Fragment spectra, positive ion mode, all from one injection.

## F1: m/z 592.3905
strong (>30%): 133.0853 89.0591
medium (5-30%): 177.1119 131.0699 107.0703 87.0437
C26H58NO13+; most likely C26H54O13 as [M+NH4]+. No structure assigned. RT 240 s.
Peaks: 177.1119 C8H17O4+; 133.0853 C6H13O3+; 131.0699 C6H11O3+; 107.0703 C4H11O3+; 89.0591 C4H9O2+; 87.0437 C4H7O2+
Structure candidates for C26H54O13 [M+NH4]+, most likely first: CCOCCOCCOCCOCCOCCOCCOCCOCCOCCOCCOCCOCCO 0.43; OCCOCCOCCOCCOCCOCCCCOCCOCCOCCOCCOCCOCCO 0.05; other 0.52

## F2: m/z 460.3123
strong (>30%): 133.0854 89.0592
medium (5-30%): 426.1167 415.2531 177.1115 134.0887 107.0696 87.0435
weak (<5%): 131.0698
[M+NH4]+ of C20H42O10; best candidate, uncertain: PEG-10EO, CCOCCOCCOCCOCCOCCOCCOCCOCCOCCO. RT 210 s.
Peaks: 415.2531 C18H39O10+ (C2H7N lost); 177.1115 C8H17O4+; 133.0854 C6H13O3+; 131.0698 C6H11O3+; 107.0696 C4H11O3+; 89.0592 C4H9O2+; 87.0435 C4H7O2+
Structure candidates for C20H42O10 [M+NH4]+, most likely first: PEG-10EO, CCOCCOCCOCCOCCOCCOCCOCCOCCOCCO 0.54; other 0.46

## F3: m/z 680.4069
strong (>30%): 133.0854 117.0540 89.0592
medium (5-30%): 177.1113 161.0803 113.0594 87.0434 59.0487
[M+NH4]+ of C29H58O16; best candidate, uncertain: COC(=O)COCCOCCOCCOCCOCCOCCOCCOCCOCCOCCOCCOCCOCCO. RT 292 s.
Peaks: 177.1113 C8H17O4+; 161.0803 C7H13O4+; 133.0854 C6H13O3+; 117.0540 C5H9O3+; 113.0594 C6H9O2+; 89.0592 C4H9O2+; 87.0434 C4H7O2+; 59.0487 C3H7O+
Structure candidates for C29H58O16 [M+NH4]+, most likely first: COC(=O)COCCOCCOCCOCCOCCOCCOCCOCCOCCOCCOCCOCCOCCO 0.68; O=C(O)CCOCCOCCOCCOCCOCCOCCOCCOCCOCCOCCOCCOCCOCCO 0.03; other 0.29

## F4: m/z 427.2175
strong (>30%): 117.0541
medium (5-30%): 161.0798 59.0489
[M+H]+ of C18H34O11; best candidate, uncertain: O=C(O)CCOCCOCCOCCOCCOCCOCCOCCC(=O)O. This scan alone may not settle the call. RT 283 s.
Peaks: 161.0798 C7H13O4+; 117.0541 C5H9O3+; 59.0489 C3H7O+
Structure candidates for C18H34O11 [M+H]+, most likely first: O=C(O)CCOCCOCCOCCOCCOCCOCCOCCC(=O)O 0.60; other 0.40

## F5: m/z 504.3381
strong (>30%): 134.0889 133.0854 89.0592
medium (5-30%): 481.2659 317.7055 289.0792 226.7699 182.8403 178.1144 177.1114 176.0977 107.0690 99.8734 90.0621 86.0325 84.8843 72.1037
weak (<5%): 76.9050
[M+NH4]+ of C22H46O11; best candidate, uncertain: CCOCCOCCOCCOCCOCCOCCOCCOCCOCCOCCO. This scan alone may not settle the call. RT 219 s.
Peaks: 177.1114 C8H17O4+; 133.0854 C6H13O3+; 107.0690 C4H11O3+; 89.0592 C4H9O2+
Structure candidates for C22H46O11 [M+NH4]+, most likely first: CCOCCOCCOCCOCCOCCOCCOCCOCCOCCOCCO 0.58; OCCOCCOCCOCCOCCCCOCCOCCOCCOCCOCCO 0.03; other 0.39

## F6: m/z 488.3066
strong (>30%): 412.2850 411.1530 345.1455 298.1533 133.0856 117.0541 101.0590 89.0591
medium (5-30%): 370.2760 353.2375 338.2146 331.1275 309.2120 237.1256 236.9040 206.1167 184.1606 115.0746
Ion formula probably C21H46NO11+. RT 290 s.
Peaks: 338.2146 C15H32NO7+; 237.1256 C17H17O+; 206.1167 C12H16NO2+; 133.0856 C6H13O3+; 117.0541 C5H9O3+; 115.0746 C6H11O2+; 101.0590 C5H9O2+; 89.0591 C4H9O2+

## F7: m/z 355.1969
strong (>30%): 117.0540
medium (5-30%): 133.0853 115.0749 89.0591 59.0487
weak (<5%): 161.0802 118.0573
[M+H]+ of C15H30O9; best candidate, uncertain: COC(=O)COCCOCCOCCOCCOCCOCCO. RT 220 s.
Peaks: 161.0802 C7H13O4+; 133.0853 C6H13O3+; 117.0540 C5H9O3+; 115.0749 C6H11O2+; 89.0591 C4H9O2+; 59.0487 C3H7O+
Structure candidates for C15H30O9 [M+H]+, most likely first: COC(=O)COCCOCCOCCOCCOCCOCCO 0.62; other 0.38

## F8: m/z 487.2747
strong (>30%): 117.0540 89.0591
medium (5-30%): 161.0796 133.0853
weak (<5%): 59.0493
[M+H]+ of C21H42O12; best candidate, uncertain: COC(=O)COCCOCCOCCOCCOCCOCCOCCOCCOCCO. Class: Carboxylic acids and derivatives. RT 259 s.
Peaks: 161.0796 C7H13O4+; 133.0853 C6H13O3+; 117.0540 C5H9O3+; 89.0591 C4H9O2+; 59.0493 C3H7O+
Structure candidates for C21H42O12 [M+H]+, most likely first: COC(=O)COCCOCCOCCOCCOCCOCCOCCOCCOCCO 0.63; O=C(O)CCOCCOCCOCCOCCOCCOCCOCCOCCOCCO 0.07; other 0.30

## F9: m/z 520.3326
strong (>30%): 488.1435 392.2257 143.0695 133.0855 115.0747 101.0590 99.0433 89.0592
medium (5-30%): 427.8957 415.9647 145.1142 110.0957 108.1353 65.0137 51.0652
[M+NH4]+ of C22H46O12, probably undecaethylene glycol, OCCOCCOCCOCCOCCOCCOCCOCCOCCOCCOCCO. RT 317 s.
Peaks: 143.0695 C7H11O3+; 133.0855 C6H13O3+ (piece *CCOCCOCCO); 115.0747 C6H11O2+; 101.0590 C5H9O2+; 99.0433 C5H7O2+; 89.0592 C4H9O2+ (piece *CCOCCO)
Structure candidates for C22H46O12 [M+NH4]+, most likely first: undecaethylene glycol, OCCOCCOCCOCCOCCOCCOCCOCCOCCOCCOCCO 0.81; other 0.19

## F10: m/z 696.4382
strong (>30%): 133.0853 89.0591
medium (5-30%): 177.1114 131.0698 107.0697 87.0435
[M+NH4]+ of C30H62O16, probably HO-PEG15-OH, OCCOCCOCCOCCOCCOCCOCCOCCOCCOCCOCCOCCOCCOCCOCCO. RT 266 s.
Peaks: 177.1114 C8H17O4+ (piece *CCOCCOCCOCCO); 133.0853 C6H13O3+ (piece *CCOCCOCCO); 131.0698 C6H11O3+; 107.0697 C4H11O3+ (piece *OCCOCCO); 89.0591 C4H9O2+ (piece *CCOCCO); 87.0435 C4H7O2+
Structure candidates for C30H62O16 [M+NH4]+, most likely first: HO-PEG15-OH, OCCOCCOCCOCCOCCOCCOCCOCCOCCOCCOCCOCCOCCOCCOCCO 0.89; other 0.11

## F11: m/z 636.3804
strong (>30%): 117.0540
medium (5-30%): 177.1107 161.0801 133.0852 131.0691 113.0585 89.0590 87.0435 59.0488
[M+NH4]+ of C27H54O15, probably COC(=O)COCCOCCOCCOCCOCCOCCOCCOCCOCCOCCOCCOCCO. RT 284 s.
Peaks: 177.1107 C8H17O4+ (piece *CCOCCOCCOCCO); 161.0801 C7H13O4+; 133.0852 C6H13O3+ (piece *CCOCCOCCO); 131.0691 C6H11O3+; 117.0540 C5H9O3+; 113.0585 C6H9O2+; 89.0590 C4H9O2+ (piece *CCOCCO); 87.0435 C4H7O2+; 59.0488 C3H7O+
Structure candidates for C27H54O15 [M+NH4]+, most likely first: COC(=O)COCCOCCOCCOCCOCCOCCOCCOCCOCCOCCOCCOCCO 0.74; O=C(O)CCOCCOCCOCCOCCOCCOCCOCCOCCOCCOCCOCCOCCO 0.06; other 0.20

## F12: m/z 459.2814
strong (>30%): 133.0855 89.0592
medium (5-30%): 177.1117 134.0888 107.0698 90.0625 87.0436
[M+H]+ of C20H42O11, probably decaethylene glycol, OCCOCCOCCOCCOCCOCCOCCOCCOCCOCCO. Class: Organooxygen compounds. RT 220 s.
Peaks: 177.1117 C8H17O4+ (piece *CCOCCOCCOCCO); 133.0855 C6H13O3+ (piece *CCOCCOCCO); 107.0698 C4H11O3+ (piece *OCCOCCO); 89.0592 C4H9O2+ (piece *CCOCCO); 87.0436 C4H7O2+
Structure candidates for C20H42O11 [M+H]+, most likely first: decaethylene glycol, OCCOCCOCCOCCOCCOCCOCCOCCOCCOCCO 0.71; other 0.29

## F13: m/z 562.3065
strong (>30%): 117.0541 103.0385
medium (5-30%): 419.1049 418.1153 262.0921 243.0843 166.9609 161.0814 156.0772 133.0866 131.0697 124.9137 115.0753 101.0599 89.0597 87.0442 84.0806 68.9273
[M+NH4]+ of C23H44O14; best candidate, uncertain: COC(=O)COCCOCCOCCOCCOCCOCCOCCOCCOCCOCC(=O)O. Class: Carboxylic acids and derivatives. RT 274 s.
Peaks: 262.0921 C10H16NO7+; 243.0843 C11H15O6+; 131.0697 C6H11O3+; 117.0541 C5H9O3+; 115.0753 C6H11O2+; 103.0385 C4H7O3+; 101.0599 C5H9O2+; 89.0597 C4H9O2+; 87.0442 C4H7O2+
Structure candidates for C23H44O14 [M+NH4]+, most likely first: COC(=O)COCCOCCOCCOCCOCCOCCOCCOCCOCCOCC(=O)O 0.58; other 0.42

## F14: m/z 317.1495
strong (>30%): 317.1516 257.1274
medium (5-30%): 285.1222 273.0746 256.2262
Mass differences fit CH4O to 285.1222, C2H4O2 to 257.1274. Formula candidates: C17H21N2O4+, score 0.71. Top candidate: [M+H]+ of C17H20N2O4. Assuming C17H21N2O4+: fragments: 285.1222 C16H17N2O3+, 257.1274 C15H17N2O2+. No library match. RT 325 s.

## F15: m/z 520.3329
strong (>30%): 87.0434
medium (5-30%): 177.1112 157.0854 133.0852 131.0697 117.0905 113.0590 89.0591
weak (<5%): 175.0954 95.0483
[M+NH4]+ of C22H46O12, probably undecaethylene glycol, OCCOCCOCCOCCOCCOCCOCCOCCOCCOCCOCCO. RT 268 s.
Peaks: 177.1112 C8H17O4+ (piece *CCOCCOCCOCCO); 175.0954 C8H15O4+; 157.0854 C8H13O3+; 133.0852 C6H13O3+ (piece *CCOCCOCCO); 131.0697 C6H11O3+; 117.0905 C6H13O2+; 113.0590 C6H9O2+; 95.0483 C6H7O+; 89.0591 C4H9O2+ (piece *CCOCCO); 87.0434 C4H7O2+
Structure candidates for C22H46O12 [M+NH4]+, most likely first: undecaethylene glycol, OCCOCCOCCOCCOCCOCCOCCOCCOCCOCCOCCO 0.71; other 0.29

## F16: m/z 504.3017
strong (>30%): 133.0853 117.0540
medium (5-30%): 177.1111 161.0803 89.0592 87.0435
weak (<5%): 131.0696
[M+NH4]+ of C21H42O12, probably COC(=O)COCCOCCOCCOCCOCCOCCOCCOCCOCCO. Class: Carboxylic acids and derivatives. RT 258 s.
Peaks: 177.1111 C8H17O4+ (piece *CCOCCOCCOCCO); 161.0803 C7H13O4+; 133.0853 C6H13O3+ (piece *CCOCCOCCO); 131.0696 C6H11O3+; 117.0540 C5H9O3+; 89.0592 C4H9O2+ (piece *CCOCCO); 87.0435 C4H7O2+
Structure candidates for C21H42O12 [M+NH4]+, most likely first: COC(=O)COCCOCCOCCOCCOCCOCCOCCOCCOCCO 0.78; other 0.22

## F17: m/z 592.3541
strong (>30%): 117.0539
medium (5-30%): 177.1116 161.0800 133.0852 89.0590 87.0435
[M+NH4]+ of C25H50O14, probably COC(=O)COCCOCCOCCOCCOCCOCCOCCOCCOCCOCCOCCO. Class: Carboxylic acids and derivatives. RT 276 s.
Peaks: 177.1116 C8H17O4+ (piece *CCOCCOCCOCCO); 161.0800 C7H13O4+; 133.0852 C6H13O3+ (piece *CCOCCOCCO); 117.0539 C5H9O3+; 89.0590 C4H9O2+ (piece *CCOCCO); 87.0435 C4H7O2+
Structure candidates for C25H50O14 [M+NH4]+, most likely first: COC(=O)COCCOCCOCCOCCOCCOCCOCCOCCOCCOCCOCCO 0.74; other 0.26

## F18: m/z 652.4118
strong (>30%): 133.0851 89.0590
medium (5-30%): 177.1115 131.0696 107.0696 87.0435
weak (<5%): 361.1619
[M+NH4]+ of C28H58O15, probably HO-PEG14-OH, OCCOCCOCCOCCOCCOCCOCCOCCOCCOCCOCCOCCOCCOCCO. RT 256 s.
Peaks: 177.1115 C8H17O4+ (piece *CCOCCOCCOCCO); 133.0851 C6H13O3+ (piece *CCOCCOCCO); 131.0696 C6H11O3+; 107.0696 C4H11O3+ (piece *OCCOCCO); 89.0590 C4H9O2+ (piece *CCOCCO); 87.0435 C4H7O2+
Structure candidates for C28H58O15 [M+NH4]+, most likely first: HO-PEG14-OH, OCCOCCOCCOCCOCCOCCOCCOCCOCCOCCOCCOCCOCCOCCO 0.85; other 0.15

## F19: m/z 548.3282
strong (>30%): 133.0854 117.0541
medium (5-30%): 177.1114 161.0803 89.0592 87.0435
[M+NH4]+ of C23H46O13, probably COC(=O)COCCOCCOCCOCCOCCOCCOCCOCCOCCOCCO. RT 267 s.
Peaks: 177.1114 C8H17O4+ (piece *CCOCCOCCOCCO); 161.0803 C7H13O4+; 133.0854 C6H13O3+ (piece *CCOCCOCCO); 117.0541 C5H9O3+; 89.0592 C4H9O2+ (piece *CCOCCO); 87.0435 C4H7O2+
Structure candidates for C23H46O13 [M+NH4]+, most likely first: COC(=O)COCCOCCOCCOCCOCCOCCOCCOCCOCCOCCO 0.73; O=C(O)CCOCCOCCOCCOCCOCCOCCOCCOCCOCCOCCO 0.04; other 0.23

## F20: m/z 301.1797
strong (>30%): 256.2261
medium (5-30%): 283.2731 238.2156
Ion formula C19H25O3+; adduct and structure open. This scan alone may not settle the call. RT 334 s.

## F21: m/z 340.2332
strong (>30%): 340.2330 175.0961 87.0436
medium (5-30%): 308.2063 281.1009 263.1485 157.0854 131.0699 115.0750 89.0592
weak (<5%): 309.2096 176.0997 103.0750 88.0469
Ion formula probably C15H34NO7+. This scan alone may not settle the call. RT 217 s.
Peaks: 340.2330 C15H34NO7+ (precursor); 308.2063 C14H30NO6+ (CH4O lost); 263.1485 C12H23O6+ (C3H11NO lost); 175.0961 C8H15O4+; 157.0854 C8H13O3+; 131.0699 C6H11O3+; 115.0750 C6H11O2+; 103.0750 C5H11O2+; 89.0592 C4H9O2+; 87.0436 C4H7O2+

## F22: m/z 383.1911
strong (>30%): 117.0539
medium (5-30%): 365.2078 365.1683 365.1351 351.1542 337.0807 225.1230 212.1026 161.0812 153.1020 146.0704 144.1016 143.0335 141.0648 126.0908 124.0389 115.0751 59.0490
C16H31O10+; most likely C16H30O10 as [M+H]+. No structure assigned. Class: Carboxylic acids and derivatives. RT 270 s.
Peaks: 143.0335 C6H7O4+; 117.0539 C5H9O3+; 115.0751 C6H11O2+; 59.0490 C3H7O+
Structure candidates for C16H30O10 [M+H]+, most likely first: O=C(O)CCOCCOCCOCCOCCOCCOCCC(=O)O 0.38; COC(=O)COCCOCCOCCOCCOCCOCC(=O)OC 0.07; COC(=O)COCCOCCOCCOCCOCCOCCC(=O)O 0.07; COCC(COC)OC(=O)COCCCOCC(COC)OC(=O)OC 0.03; other 0.45

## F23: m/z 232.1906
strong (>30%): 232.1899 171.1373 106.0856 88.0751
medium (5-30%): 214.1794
[M+H]+ of C12H25NO3, probably N,N-bis(2-hydroxyethyl)octanamide, CCCCCCCC(=O)N(CCO)CCO. RT 342 s.
Peaks: 232.1899 C12H26NO3+ (precursor); 214.1794 C12H24NO2+ (H2O lost); 171.1373 C10H19O2+ (C2H7NO lost); 106.0856 C4H12NO2+ (piece *N(CCO)CCO); 88.0751 C4H10NO+
Structure candidates for C12H25NO3 [M+H]+, most likely first: N,N-bis(2-hydroxyethyl)octanamide, CCCCCCCC(=O)N(CCO)CCO 0.78; other 0.22

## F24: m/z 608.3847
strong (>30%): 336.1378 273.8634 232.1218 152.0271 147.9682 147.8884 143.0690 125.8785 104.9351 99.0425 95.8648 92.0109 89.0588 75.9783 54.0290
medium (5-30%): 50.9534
Ion formula probably C26H58NO14+. This scan alone may not settle the call. RT 332 s.

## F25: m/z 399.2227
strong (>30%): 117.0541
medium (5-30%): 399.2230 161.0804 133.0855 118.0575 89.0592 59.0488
[M+H]+ of C17H34O10; best candidate, uncertain: COC(=O)COCCOCCOCCOCCOCCOCCOCCO. Class: Carboxylic acids and derivatives. RT 234 s.
Peaks: 399.2230 C17H35O10+ (precursor); 161.0804 C7H13O4+; 133.0855 C6H13O3+; 117.0541 C5H9O3+; 89.0592 C4H9O2+; 59.0488 C3H7O+
Structure candidates for C17H34O10 [M+H]+, most likely first: COC(=O)COCCOCCOCCOCCOCCOCCOCCO 0.60; O=C(O)CCOCCOCCOCCOCCOCCOCCOCCO 0.05; other 0.35

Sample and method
Source given for the study: environmental samples
Mass spectrometer: LTQ Orbitrap Elite
Sample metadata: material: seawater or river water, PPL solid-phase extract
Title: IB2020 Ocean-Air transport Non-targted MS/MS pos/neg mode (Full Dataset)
